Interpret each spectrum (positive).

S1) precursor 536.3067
strong (>30%): 85.028 [C4H5O2+] 71.049 [C4H7O+] 70.065 81.070 [C6H9+] 211.169 [C13H23O2+] 95.085 [C7H11+] 86.096 93.070 [C7H9+] 84.081 107.085 [C8H11+]
Call: Ion formula probably C25H46NO11+. Estimated probability 0.59. Collision energy 27.5.

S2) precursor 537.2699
strong (>30%): 70.065 [C4H8N+] 120.081 [C8H10N+] 537.270 [precursor]
medium (5-30%): 84.081 [C5H10N+] 125.071 [C6H9N2O+] 137.060 [C8H9O2+] 86.096 [C5H12N+] 217.133 [C13H17N2O+] 112.075 [C6H10NO+] 103.054 [C8H7+]
Call: Ion formula probably C29H37N4O6+. Estimated probability 0.59. Collision energy 27.5.

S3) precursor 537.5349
strong (>30%): 282.278 [C18H36NO+]
medium (5-30%): 281.295 [C18H37N2+] 299.305 [C18H39N2O+] 537.536 [precursor] 57.070 [C4H9+]
weak (<5%): 283.281 71.085
Call: [M+H]+ of C34H68N2O2; probably N-[2-(hexadecanoylamino)ethyl]hexadecanamide, CCCCCCCCCCCCCCCC(=O)NCCNC(=O)CCCCCCCCCCCCCCC or a near isomer. Likely class: Fatty Acyls. Estimated probability 0.72. Collision energy 27.5.
Candidates for C34H68N2O2 [M+H]+, with the chance of each: N-[2-(hexadecanoylamino)ethyl]hexadecanamide, CCCCCCCCCCCCCCCC(=O)NCCNC(=O)CCCCCCCCCCCCCCC (72%); 2-hexyl-N-[2-(2-hexyldecanoylamino)ethyl]decanamide, CCCCCCCCC(CCCCCC)C(=O)NCCNC(=O)C(CCCCCC)CCCCCCCC (4%); other (24%)

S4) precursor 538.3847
strong (>30%): 538.384 [precursor] 210.148 [C12H20NO2+] 182.153 [C11H20NO+] 149.132 [C11H17+] 100.112 [C6H14N+] 55.054 [C4H7+] 184.169 [C11H22NO+] 520.375 [C29H50N3O5+ (H2O lost)] 266.211 [C16H28NO2+] 83.085 [C6H11+]
Call: Ion C29H52N3O6+, likely [M+H]+ of C29H51N3O6; structure open. Estimated probability 0.78. Collision energy 27.5.

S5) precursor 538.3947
strong (>30%): 341.304 [C21H41O3+ (C6H15NO6 lost)] 57.070 [C4H9+] 71.085 [C5H11+] 95.085 [C7H11+] 81.070 [C6H9+] 85.101 [C6H13+]
medium (5-30%): 67.054 [C5H7+] 267.268 [C18H35O+] 97.101 [C7H13+] 109.101 [C8H13+]
Call: Likely the lipid MGMG 18:0 (C27H52O9, [M+NH4]+). Estimated probability 0.82. Collision energy 27.5.

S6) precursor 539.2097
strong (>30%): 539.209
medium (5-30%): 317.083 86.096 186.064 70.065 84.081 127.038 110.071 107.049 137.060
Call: Small ions: 110.071 C5H8N3+, 107.049 C7H7O+, 86.096 C5H12N+, 84.081 C5H10N+, 70.065 C4H8N+. Often a marker: 110.071 (histidine immonium), 86.096 (leucine or isoleucine immonium), 84.081 (lysine or pipecolate immonium); isomers are possible. Formula candidates: C22H31N6O10+, score 0.08. Collision energy 27.5.

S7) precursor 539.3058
strong (>30%): 85.028 [C4H5O2+] 213.184 [C13H25O2+] 71.049 [C4H7O+] 177.163 [C13H21+]
medium (5-30%): 97.101 [C7H13+] 69.070 [C5H9+] 55.054 [C4H7+] 195.174 [C13H23O+] 83.085 [C6H11+] 83.049 [C5H7O+]
Call: Ion formula probably C25H47O12+. Estimated probability 0.83. Collision energy 27.5.
Candidates for C25H46O12 [M+H]+, with the chance of each: CC(CCC1(O)C(C)CC(O)CC1(C)C)OC1OC(CO)C(O)C(O)C1OC1OC(C)C(O)C(O)C1O (10%); other (90%)

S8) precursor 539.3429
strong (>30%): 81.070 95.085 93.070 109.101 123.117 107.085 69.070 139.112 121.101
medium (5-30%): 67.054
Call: Small ions: 139.112 C9H15O+, 123.117 C9H15+, 121.101 C9H13+, 109.101 C8H13+, 107.085 C8H11+, 95.085 C7H11+, 93.070 C7H9+, 81.070 C6H9+, 69.070 C5H9+, 67.054 C5H7+. Formula candidates: C27H47N4O7+, score 0.30. Collision energy 27.5.

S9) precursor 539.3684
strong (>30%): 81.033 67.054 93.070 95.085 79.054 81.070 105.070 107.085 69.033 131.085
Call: Small ions: 131.085 C10H11+, 107.085 C8H11+, 105.070 C8H9+, 95.085 C7H11+, 93.070 C7H9+, 81.070 C6H9+, 81.033 C5H5O+, 79.054 C6H7+, 69.033 C4H5O+, 67.054 C5H7+. Collision energy 27.5.

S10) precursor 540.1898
strong (>30%): 209.080 [C11H13O4+] 149.059 [C9H9O2+] 121.064 [C8H9O+] 70.065 [C4H8N+] 106.041 [C7H6O+•] 135.080 [C9H11O+] 181.085 [C10H13O3+] 137.059 [C8H9O2+] 91.054 [C7H7+] 84.081 [C5H10N+]
Call: Ion formula probably C26H30N5O6S+. This spectrum alone may not be enough to confirm it. Estimated probability 0.65. Collision energy 27.5.

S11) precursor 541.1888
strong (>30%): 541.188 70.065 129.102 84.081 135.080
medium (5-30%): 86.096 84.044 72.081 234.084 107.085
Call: Small ions: 135.080 C9H11O+, 129.102 C6H13N2O+, 107.085 C8H11+, 86.096 C5H12N+, 84.081 C5H10N+, 84.044 C4H6NO+, 72.081 C4H10N+, 70.065 C4H8N+. Often a marker: 86.096 (leucine or isoleucine immonium), 84.081 (lysine or pipecolate immonium), 84.044 (glutamate or glutamine fragment); isomers are possible. Formula candidates: C20H33N2O15+, score 0.15. Collision energy 27.5.

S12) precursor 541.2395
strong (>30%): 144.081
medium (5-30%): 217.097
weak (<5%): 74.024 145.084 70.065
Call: Small ions: 144.081 C10H10N+. Formula candidates: C25H37N2O11+, score 0.48. Collision energy 27.5.

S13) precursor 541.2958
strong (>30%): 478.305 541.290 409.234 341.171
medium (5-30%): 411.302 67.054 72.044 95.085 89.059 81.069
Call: Small ions: 95.085 C7H11+, 89.059 C4H9O2+, 81.069 C6H9+, 72.044 C3H6NO+, 67.054 C5H7+. Often a marker: 89.059 (polyethylene glycol unit); isomers are possible. Collision energy 27.5.

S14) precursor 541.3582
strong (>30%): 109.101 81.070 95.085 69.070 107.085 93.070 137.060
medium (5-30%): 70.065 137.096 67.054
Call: Small ions: 137.096 C9H13O+, 137.060 C8H9O2+, 109.101 C8H13+, 107.085 C8H11+, 95.085 C7H11+, 93.070 C7H9+, 81.070 C6H9+, 70.065 C4H8N+, 69.070 C5H9+, 67.054 C5H7+. Often a marker: 70.065 (proline immonium); isomers are possible. Formula candidates: C27H49N4O7+, score 0.10. Collision energy 27.5.

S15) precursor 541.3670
strong (>30%): 411.303 [C23H43N2O2S+ (C6H10O3 lost)] 149.074 [C5H13N2OS+] 67.054 [C5H7+] 102.037 [C4H8NS+] 72.044 [C3H6NO+] 81.070 [C6H9+] 523.353 78.037 [C2H8NS+] 95.085 [C7H11+] 132.047 [C5H10NOS+]
Call: Ion C29H53N2O5S+, likely [M+H]+ of C29H52N2O5S; structure open. Likely class: Fatty Acyls. Estimated probability 0.89. Collision energy 27.5.
Candidates for C29H52N2O5S [M+H]+, with the chance of each: CCCCCC=CCC=CCCCCCCCC(=O)SCCNC(=O)CCNC(=O)C(O)C(C)(C)CO (in silico) (21%); other (79%)

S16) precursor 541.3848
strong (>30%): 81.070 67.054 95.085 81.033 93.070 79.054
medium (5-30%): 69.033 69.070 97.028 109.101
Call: Formula candidates: C29H53N2O7+, score 0.60. Under C29H53N2O7+: fragments: 109.101 C8H13+, 97.028 C5H5O2+, 95.085 C7H11+, 93.070 C7H9+, 81.070 C6H9+, 81.033 C5H5O+, 79.054 C6H7+, 69.070 C5H9+, 69.033 C4H5O+, 67.054 C5H7+. Collision energy 27.5.

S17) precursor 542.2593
strong (>30%): 137.059 [C8H9O2+]
medium (5-30%): 163.075 [C10H11O2+] 133.065 [C9H9O+] 327.158 131.049 [C9H7O+] 295.132 [C19H19O3+] 85.028 [C4H5O2+] 135.080 [C9H11O+] 103.054 [C8H7+] 122.036
Call: [M+NH4]+ of C26H36O11; a weak lead is Secoisolariciresinol monoglucoside, COc1cc(CC(CO)C(COC2OC(CO)C(O)C(O)C2O)Cc2ccc(O)c(OC)c2)ccc1O or something close to it. Likely class: Lignan glycosides. Estimated probability 0.51. Collision energy 27.5.
Candidates for C26H36O11 [M+NH4]+, with the chance of each: Secoisolariciresinol monoglucoside, COc1cc(CC(CO)C(COC2OC(CO)C(O)C(O)C2O)Cc2ccc(O)c(OC)c2)ccc1O (22%); COc1cc(CC(CO)C(CO)Cc2ccc(OC3OC(CO)C(O)C(O)C3O)c(OC)c2)ccc1O (3%); other (75%)

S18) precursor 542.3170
strong (>30%): 85.028 [C4H5O2+] 71.049 [C4H7O+] 199.169 [C12H23O2+]
medium (5-30%): 70.065 181.158 [C12H21O+] 86.096 163.147 [C12H19+] 129.054 [C6H9O3+] 83.049 [C5H7O+] 84.081
Call: Ion formula probably C24H48NO12+. Estimated probability 0.78. Collision energy 27.5.

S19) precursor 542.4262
strong (>30%): 89.060 [C4H9O2+] 57.070 [C4H9+] 133.085 [C6H13O3+]
medium (5-30%): 71.085 [C5H11+] 85.101 [C6H13+] 525.398 [C27H57O9+ (NH3 lost)] 177.112 [C8H17O4+] 73.065 [C4H9O+] 107.070 [C4H11O3+] 243.231 [C15H31O2+]
Call: [M+NH4]+ of C27H56O9; a weak lead is CCCCCCCCCCCOCCOCCOCCOCCOCCOCCOCCOCCO or something close to it. Likely class: Organooxygen compounds. Estimated probability 0.60. Collision energy 27.5.
Candidates for C27H56O9 [M+NH4]+, with the chance of each: CCCCCCCCCCCOCCOCCOCCOCCOCCOCCOCCOCCO (60%); other (40%)

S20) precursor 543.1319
strong (>30%): 543.132 [precursor]
medium (5-30%): 381.078 [C15H18NaO10+ (C6H10O5 lost)]
weak (<5%): 363.068 [C15H16NaO9+ (C6H12O6 lost)] 136.062 184.182 79.898 54.962 84.899
Call: Ion formula probably C21H28NaO15+. Estimated probability 0.85. Collision energy 27.5.

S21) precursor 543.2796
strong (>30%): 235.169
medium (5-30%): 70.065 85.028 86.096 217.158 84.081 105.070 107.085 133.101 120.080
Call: Small ions: 133.101 C10H13+, 120.080 C8H10N+, 107.085 C8H11+, 105.070 C8H9+, 86.096 C5H12N+, 85.028 C4H5O2+, 84.081 C5H10N+, 70.065 C4H8N+. Often a marker: 86.096 (leucine or isoleucine immonium), 70.065 (proline immonium); isomers are possible. Formula candidates: C34H37F2N2O2+, score 0.42. Collision energy 27.5.

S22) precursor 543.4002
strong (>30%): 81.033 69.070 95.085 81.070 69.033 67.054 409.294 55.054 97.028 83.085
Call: Small ions: 97.028 C5H5O2+, 95.085 C7H11+, 83.085 C6H11+, 81.070 C6H9+, 81.033 C5H5O+, 69.070 C5H9+, 69.033 C4H5O+, 67.054 C5H7+, 55.054 C4H7+. Collision energy 27.5.

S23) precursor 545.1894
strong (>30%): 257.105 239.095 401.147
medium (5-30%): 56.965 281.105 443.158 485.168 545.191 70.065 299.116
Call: Precursor loses C2H4O2 to 485.168. Small ions: 70.065 C4H8N+. Collision energy 27.5.

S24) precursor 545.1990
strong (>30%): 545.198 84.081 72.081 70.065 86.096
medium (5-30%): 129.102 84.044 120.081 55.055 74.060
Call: Small ions: 129.102 C6H13N2O+, 120.081 C8H10N+, 86.096 C5H12N+, 84.081 C5H10N+, 84.044 C4H6NO+, 74.060 C3H8NO+, 72.081 C4H10N+, 70.065 C4H8N+, 55.055 C4H7+. Often a marker: 120.081 (phenylalanine immonium), 86.096 (leucine or isoleucine immonium), 84.081 (lysine or pipecolate immonium); isomers are possible. Collision energy 27.5.

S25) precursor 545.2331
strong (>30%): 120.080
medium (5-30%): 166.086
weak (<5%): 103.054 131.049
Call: Formula candidates: C24H37N2O12+, score 0.55. Under C24H37N2O12+: fragments: 166.086 C9H12NO2+, 120.080 C8H10N+, 103.054 C8H7+. Collision energy 27.5.

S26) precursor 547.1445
strong (>30%): 193.049 [C10H9O4+]
medium (5-30%): 133.028 [C8H5O2+] 178.026 [C9H6O4+•] 137.059 [C8H9O2+]
weak (<5%): 70.065 165.054 194.053 86.096 72.081
Call: Ion formula probably C26H27O13+. Estimated probability 0.79. Collision energy 27.5.

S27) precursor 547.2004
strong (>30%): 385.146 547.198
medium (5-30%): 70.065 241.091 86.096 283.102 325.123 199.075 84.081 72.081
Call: Small ions: 86.096 C5H12N+, 84.081 C5H10N+, 72.081 C4H10N+, 70.065 C4H8N+. Often a marker: 86.096 (leucine or isoleucine immonium), 70.065 (proline immonium); isomers are possible. Formula candidates: C29H31N4O5S+, score 0.08. Collision energy 27.5.

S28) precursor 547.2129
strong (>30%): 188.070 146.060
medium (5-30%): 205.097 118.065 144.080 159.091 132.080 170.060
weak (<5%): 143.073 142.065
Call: Formula candidates: C23H35N2O13+, score 0.78. Under C23H35N2O13+: fragment formulas: 205.097 C11H13N2O2+, 188.070 C11H10NO2+, 170.060 C11H8NO+, 159.091 C10H11N2+, 146.060 C9H8NO+, 144.080 C10H10N+, 132.080 C9H10N+, 118.065 C8H8N+. Collision energy 27.5.

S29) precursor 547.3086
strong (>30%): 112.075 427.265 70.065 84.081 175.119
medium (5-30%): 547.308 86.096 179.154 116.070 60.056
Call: Small ions: 116.070 C5H10NO2+, 112.075 C6H10NO+, 86.096 C5H12N+, 84.081 C5H10N+, 70.065 C4H8N+. Often a marker: 86.096 (leucine or isoleucine immonium), 84.081 (lysine or pipecolate immonium), 70.065 (proline immonium); isomers are possible. Collision energy 27.5.

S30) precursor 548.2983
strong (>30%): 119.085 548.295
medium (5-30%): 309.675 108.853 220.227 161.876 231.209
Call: Small ions: 119.085 C9H11+. Formula candidates: C26H47NO9P+, score 0.20. Collision energy 27.5.

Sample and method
Study organism: Manihot esculenta
MS platform: Q Exactive
Dataset: Reference metabolome of Manihot esculenta, several tissues, redundant spectra removed
